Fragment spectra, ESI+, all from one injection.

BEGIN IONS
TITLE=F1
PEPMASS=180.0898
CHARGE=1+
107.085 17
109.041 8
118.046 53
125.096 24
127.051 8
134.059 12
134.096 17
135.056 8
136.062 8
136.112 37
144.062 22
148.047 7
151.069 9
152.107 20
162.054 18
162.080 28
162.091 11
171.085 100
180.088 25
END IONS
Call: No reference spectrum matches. No confident formula. Precursor loses H2O to 162.080. Small ions: 136.062 C5H6N5+, 134.096 C9H12N+, 134.059 C8H8NO+, 107.085 C8H11+. Elutes at 0.9 min.

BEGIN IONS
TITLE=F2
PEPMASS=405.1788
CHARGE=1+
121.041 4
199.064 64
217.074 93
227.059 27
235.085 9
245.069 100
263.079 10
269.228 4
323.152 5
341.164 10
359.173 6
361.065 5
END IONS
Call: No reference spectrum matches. Candidate ion formulas, none certain: C16H29N4O6S+ (82% of fragment height). Elutes at 0.9 min.

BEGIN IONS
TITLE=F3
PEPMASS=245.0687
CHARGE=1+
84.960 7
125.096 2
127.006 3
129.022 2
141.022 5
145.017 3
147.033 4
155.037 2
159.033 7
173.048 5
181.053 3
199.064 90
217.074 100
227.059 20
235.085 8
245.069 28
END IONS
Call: Reads as metal adduct ion. (p = 0.85). Elutes at 0.9 min.

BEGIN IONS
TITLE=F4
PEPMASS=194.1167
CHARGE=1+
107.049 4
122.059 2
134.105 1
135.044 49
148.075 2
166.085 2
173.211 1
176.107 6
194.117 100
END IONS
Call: C11H16NO2+; most likely C11H15NO2 as [M+H]+. No structure assigned. (p = 0.85). Elutes at 1.0 min.
Candidates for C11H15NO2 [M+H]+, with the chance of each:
2-phenyl-2-(propylamino)acetic acid, CCCNC(C(=O)O)c1ccccc1 14%
2-phenyl-2-(trimethylazaniumyl)acetate, C[N+](C)(C)C(C(=O)[O-])c1ccccc1 7%
not listed 79%
Fragment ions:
107.049 C7H7O+ (loss of C4H9NO)
122.059 C7H8NO+ (loss of C4H8O)
135.044 C8H7O2+ (loss of C3H9N)
176.107 C11H14NO+ (loss of H2O)
194.117 C11H16NO2+ precursor

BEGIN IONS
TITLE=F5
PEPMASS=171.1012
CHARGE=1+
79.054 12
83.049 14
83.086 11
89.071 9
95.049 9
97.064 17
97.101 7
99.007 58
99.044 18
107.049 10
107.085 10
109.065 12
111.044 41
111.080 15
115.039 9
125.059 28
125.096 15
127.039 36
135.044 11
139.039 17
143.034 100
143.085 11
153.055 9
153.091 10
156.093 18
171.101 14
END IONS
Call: C9H15O3+; most likely C9H14O3 as [M+H]+. No structure assigned. (p = 0.82). Elutes at 1.0 min.
Candidates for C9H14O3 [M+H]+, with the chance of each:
4-hydroxybut-2-enyl 2-methylbut-2-enoate, CC=C(C)C(=O)OCC=CCO 16%
4-hydroxybut-2-enyl 3-methylbut-2-enoate, CC(C)=CC(=O)OCC=CCO 7%
2-(Diethoxymethyl)furan, CCOC(OCC)c1ccco1 4%
not listed 73%
Fragment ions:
79.054 C6H7+ (loss of C3H8O3)
83.049 C5H7O+ (loss of C4H8O2)
83.086 C6H11+ (loss of C3H4O3)
95.049 C6H7O+ (loss of C3H8O2)
97.064 C6H9O+ (loss of C3H6O2)
97.101 C7H13+ (loss of C2H2O3)
99.007 C4H3O3+ (loss of C5H12)
99.044 C5H7O2+ (loss of C4H8O)
107.049 C7H7O+ (loss of C2H8O2)
107.085 C8H11+ (loss of CH2O2 + H2O)
109.065 C7H9O+ (loss of C2H6O2)
111.044 C6H7O2+ (loss of C3H8O)
111.080 C7H11O+ (loss of C2H4O2)
115.039 C5H7O3+ (loss of C4H8)
125.059 C7H9O2+ (loss of C2H6O)
125.096 C8H13O+ (loss of CH2O2)
127.039 C6H7O3+ (loss of C3H8)
153.091 C9H13O2+ (loss of H2O)
171.101 C9H15O3+ precursor

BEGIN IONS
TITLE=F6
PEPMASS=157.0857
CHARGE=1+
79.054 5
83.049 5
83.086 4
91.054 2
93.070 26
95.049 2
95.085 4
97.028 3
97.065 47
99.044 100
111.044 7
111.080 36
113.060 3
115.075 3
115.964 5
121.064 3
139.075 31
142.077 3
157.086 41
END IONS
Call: Ion formula C8H13O3+; adduct and structure open. This scan alone may not settle the call. (p = 0.98). Elutes at 1.1 min.
Fragment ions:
79.054 C6H7+ (loss of C2H6O3)
83.049 C5H7O+ (loss of C3H6O2)
93.070 C7H9+ (loss of CH2O2 + H2O)
95.085 C7H11+ (loss of CH2O3)
97.065 C6H9O+ (loss of C2H4O2)
99.044 C5H7O2+ (loss of C3H6O)
111.044 C6H7O2+ (loss of C2H6O)
111.080 C7H11O+ (loss of CH2O2)
139.075 C8H11O2+ (loss of H2O)
157.086 C8H13O3+ precursor

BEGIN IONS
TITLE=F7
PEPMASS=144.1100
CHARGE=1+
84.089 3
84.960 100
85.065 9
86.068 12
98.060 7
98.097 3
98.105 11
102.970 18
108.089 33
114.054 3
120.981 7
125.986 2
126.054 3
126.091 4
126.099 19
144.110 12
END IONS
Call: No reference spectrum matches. No confident formula. Precursor loses H2O to 126.099, 2 H2O to 108.089, CH2O2 to 98.105. Elutes at 1.1 min.

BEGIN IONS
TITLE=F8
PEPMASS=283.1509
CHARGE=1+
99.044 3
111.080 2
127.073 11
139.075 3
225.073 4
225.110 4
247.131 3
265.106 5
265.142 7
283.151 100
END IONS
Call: C13H24NaO5+; most likely C13H24O5 as [M+Na]+. No structure assigned. This scan alone may not settle the call. (p = 0.70). Elutes at 1.1 min.
Fragment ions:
99.044 C5H7O2+
111.080 C7H11O+
127.073 C5H12NaO2+
139.075 C8H11O2+
225.073 C9H14NaO5+ (loss of C4H10)
225.110 C10H18NaO4+ (loss of C3H6O)
283.151 C13H24NaO5+ precursor

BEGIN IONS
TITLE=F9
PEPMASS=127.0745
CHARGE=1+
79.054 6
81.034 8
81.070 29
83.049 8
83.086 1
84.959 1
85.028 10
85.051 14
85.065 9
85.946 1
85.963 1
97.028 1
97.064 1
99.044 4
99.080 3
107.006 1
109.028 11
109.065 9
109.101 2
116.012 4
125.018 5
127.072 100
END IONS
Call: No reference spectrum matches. No confident formula. Precursor loses H2O to 109.065, C2H2O to 85.065, C3H6 to 85.028, CH2O2 to 81.070. Small ions: 109.065 C7H9O+, 99.080 C6H11O+, 99.044 C5H7O2+, 85.065 C5H9O+, 85.028 C4H5O2+, 83.049 C5H7O+, 81.070 C6H9+, 81.034 C5H5O+, 79.054 C6H7+. Elutes at 1.1 min.

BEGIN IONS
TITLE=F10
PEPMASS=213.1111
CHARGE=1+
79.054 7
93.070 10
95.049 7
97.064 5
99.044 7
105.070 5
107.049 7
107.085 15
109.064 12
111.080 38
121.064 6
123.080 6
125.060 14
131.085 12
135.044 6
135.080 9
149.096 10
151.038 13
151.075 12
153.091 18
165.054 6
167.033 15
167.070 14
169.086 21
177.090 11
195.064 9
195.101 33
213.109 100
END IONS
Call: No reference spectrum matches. No confident formula. Precursor loses H2O to 195.101, 2 H2O to 177.090, C2H6O to 167.070, C2H4O2 to 153.091. Small ions: 169.086 C9H13O3+, 151.075 C9H11O2+, 149.096 C10H13O+, 135.080 C9H11O+, 125.060 C7H9O2+, 123.080 C8H11O+, 121.064 C8H9O+, 111.080 C7H11O+, 109.064 C7H9O+, 107.085 C8H11+, 107.049 C7H7O+, 105.070 C8H9+, 99.044 C5H7O2+, 97.064 C6H9O+, 95.049 C6H7O+, 93.070 C7H9+, 79.054 C6H7+. Elutes at 1.1 min.

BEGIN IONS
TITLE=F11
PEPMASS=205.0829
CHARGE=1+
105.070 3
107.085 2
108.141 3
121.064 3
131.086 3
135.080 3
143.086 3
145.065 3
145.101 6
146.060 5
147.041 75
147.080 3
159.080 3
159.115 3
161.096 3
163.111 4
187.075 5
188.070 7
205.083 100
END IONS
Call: Best ion formula, uncertain: C10H14NaO3+. (p = 0.73). Elutes at 1.2 min.
Candidates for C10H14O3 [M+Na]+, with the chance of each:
2,2,6-trimethyl-7,7a-dihydro-3aH-1,3-benzodioxol-4-one, CC1=CC(=O)C2OC(C)(C)OC2C1 9%
2,2-dimethyl-4,4a,8,8a-tetrahydro-1,3-benzodioxin-5-one, CC1(C)OCC2C(=O)C=CCC2O1 7%
5-[(4S)-2,2-dimethyl-1,3-dioxolan-4-yl]penta-2,4-dienal, CC1(C)OCC(C=CC=CC=O)O1 6%
2,2,3a-trimethyl-4,7a-dihydro-1,3-benzodioxol-5-one, CC1(C)OC2C=CC(=O)CC2(C)O1 4%
2,2,7a-trimethyl-3a,4-dihydro-1,3-benzodioxol-5-one, CC1(C)OC2CC(=O)C=CC2(C)O1 3%
not listed 71%
Fragment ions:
105.070 C8H9+
121.064 C8H9O+ (loss of C2H5NaO2)
145.065 C10H9O+ (loss of H5NaO2)
147.041 C7H8NaO2+ (loss of C3H6O)
147.080 C10H11O+ (loss of H3NaO2)
205.083 C10H14NaO3+ precursor

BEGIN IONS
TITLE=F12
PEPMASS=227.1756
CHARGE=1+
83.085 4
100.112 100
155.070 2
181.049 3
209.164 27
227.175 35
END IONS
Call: [M+H]+ of C12H22N2O2; best candidate, uncertain: 1,8-diazacyclotetradecane-2,7-dione, O=C1CCCCC(=O)NCCCCCCN1. (p = 0.65). Elutes at 1.3 min.
Candidates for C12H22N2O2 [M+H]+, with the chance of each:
1,8-diazacyclotetradecane-2,7-dione, O=C1CCCCC(=O)NCCCCCCN1 65%
not listed 35%
Fragment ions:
83.085 C6H11+
100.112 C6H14N+
209.164 C12H21N2O+ (loss of H2O)
227.175 C12H23N2O2+ precursor

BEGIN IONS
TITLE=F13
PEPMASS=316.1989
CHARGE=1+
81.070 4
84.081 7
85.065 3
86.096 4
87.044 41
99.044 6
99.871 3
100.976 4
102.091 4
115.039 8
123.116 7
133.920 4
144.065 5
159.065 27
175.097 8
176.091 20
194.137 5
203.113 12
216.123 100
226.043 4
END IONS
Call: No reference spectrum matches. No confident formula. Small ions: 123.116 C9H15+, 115.039 C5H7O3+, 99.044 C5H7O2+, 87.044 C4H7O2+, 84.081 C5H10N+. Elutes at 1.3 min.

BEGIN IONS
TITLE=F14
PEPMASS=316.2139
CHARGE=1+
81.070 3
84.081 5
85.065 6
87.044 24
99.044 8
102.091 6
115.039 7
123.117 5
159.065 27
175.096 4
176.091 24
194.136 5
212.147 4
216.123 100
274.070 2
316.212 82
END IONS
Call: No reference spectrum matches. No confident formula. Small ions: 123.117 C9H15+, 115.039 C5H7O3+, 102.091 C5H12NO+, 99.044 C5H7O2+, 87.044 C4H7O2+, 85.065 C5H9O+, 84.081 C5H10N+. Elutes at 1.5 min.

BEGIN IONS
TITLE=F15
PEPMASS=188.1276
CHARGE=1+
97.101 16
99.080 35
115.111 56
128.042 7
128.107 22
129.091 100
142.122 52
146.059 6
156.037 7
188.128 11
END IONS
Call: [M+H]+ of C9H17NO3; best candidate, uncertain: 2-amino-4-oxononanoic acid, CCCCCC(=O)CC(N)C(=O)O. Likely class: Carboxylic acids and derivatives. (p = 0.52). Elutes at 1.6 min.
Candidates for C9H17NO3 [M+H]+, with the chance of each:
2-amino-4-oxononanoic acid, CCCCCC(=O)CC(N)C(=O)O 52%
not listed 48%
Fragment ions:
97.101 C7H13+ (loss of C2H5NO3)
99.080 C6H11O+ (loss of C3H7NO2)
115.111 C7H15O+ (loss of C2H3NO2)
128.107 C7H14NO+ (loss of C2H4O2)
129.091 C7H13O2+ (loss of C2H5NO)
142.122 C8H16NO+ (loss of CH2O2)
188.128 C9H18NO3+ precursor

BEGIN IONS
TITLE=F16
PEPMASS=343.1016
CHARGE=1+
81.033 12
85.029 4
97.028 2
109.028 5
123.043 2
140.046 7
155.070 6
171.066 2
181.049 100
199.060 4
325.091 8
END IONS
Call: Tentatively COc1cc(C(=O)OCC2OC(O)C(O)C(O)C2O)cc(OC)c1O or a related isomer (C15H20O10, [M+H-H2O]+). Likely class: Tannins. (p = 0.59). Elutes at 1.6 min.
Candidates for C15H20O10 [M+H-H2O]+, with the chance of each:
COc1cc(C(=O)OCC2OC(O)C(O)C(O)C2O)cc(OC)c1O 59%
Benzoic acid + 1O, 2MeO, O-Hex, COc1cc(C(=O)OC2OC(CO)C(O)C(O)C2O)cc(OC)c1O 5%
not listed 36%
Fragment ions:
81.033 C5H5O+
109.028 C6H5O2+
155.070 C8H11O3+
181.049 C9H9O4+
199.060 C9H11O5+
325.091 C15H17O8+ (loss of H2O)

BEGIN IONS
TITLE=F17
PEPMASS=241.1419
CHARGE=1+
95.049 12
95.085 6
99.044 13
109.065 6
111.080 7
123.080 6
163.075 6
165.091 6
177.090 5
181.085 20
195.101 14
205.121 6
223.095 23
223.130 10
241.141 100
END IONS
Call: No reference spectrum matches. No confident formula. Precursor loses 2 H2O to 205.121, C2H6O to 195.101, C6H10O4 to 95.085. Small ions: 165.091 C10H13O2+, 123.080 C8H11O+, 111.080 C7H11O+, 109.065 C7H9O+, 99.044 C5H7O2+, 95.085 C7H11+, 95.049 C6H7O+. Elutes at 1.7 min.

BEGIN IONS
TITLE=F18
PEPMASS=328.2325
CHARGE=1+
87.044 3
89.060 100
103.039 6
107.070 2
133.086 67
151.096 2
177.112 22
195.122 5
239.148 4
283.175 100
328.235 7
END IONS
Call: [M+NH4]+ of C14H30O7; best candidate, uncertain: CCOCCOCCOCCOCCOCCOCCO. Likely class: Organooxygen compounds. (p = 0.63). Elutes at 1.7 min.
Candidates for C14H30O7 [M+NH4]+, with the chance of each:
CCOCCOCCOCCOCCOCCOCCO 63%
not listed 37%
Fragment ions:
89.060 C4H9O2+
103.039 C4H7O3+
133.086 C6H13O3+
177.112 C8H17O4+
195.122 C8H19O5+
239.148 C10H23O6+ (loss of C4H11NO)
283.175 C12H27O7+ (loss of C2H7N)
328.235 C14H34NO7+ precursor

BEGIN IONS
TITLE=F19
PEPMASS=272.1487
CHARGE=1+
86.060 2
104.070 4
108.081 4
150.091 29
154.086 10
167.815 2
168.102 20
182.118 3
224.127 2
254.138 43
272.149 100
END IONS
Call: [M+H]+ of C13H21NO5; best candidate, uncertain: CC1(C)CC(=O)C(C=NC(CO)(CO)CO)=C(O)C1. (p = 0.55). Elutes at 1.9 min.
Candidates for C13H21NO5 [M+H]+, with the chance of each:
CC1(C)CC(=O)C(C=NC(CO)(CO)CO)=C(O)C1 55%
not listed 45%
Fragment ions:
86.060 C4H8NO+
104.070 C4H10NO2+
108.081 C7H10N+
150.091 C9H12NO+
154.086 C8H12NO2+
168.102 C9H14NO2+
182.118 C10H16NO2+ (loss of C3H6O3)
224.127 C12H18NO3+ (loss of CH4O2)
254.138 C13H20NO4+ (loss of H2O)
272.149 C13H22NO5+ precursor

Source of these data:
Source given for the study: Homo sapiens
Mass spectrometer: Q Exactive
Preparation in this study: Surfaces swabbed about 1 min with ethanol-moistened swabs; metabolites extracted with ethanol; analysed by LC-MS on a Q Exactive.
Material: surface swab
Extract: ethanol
Setting: house
Project: Homechem LCMS data
Accession: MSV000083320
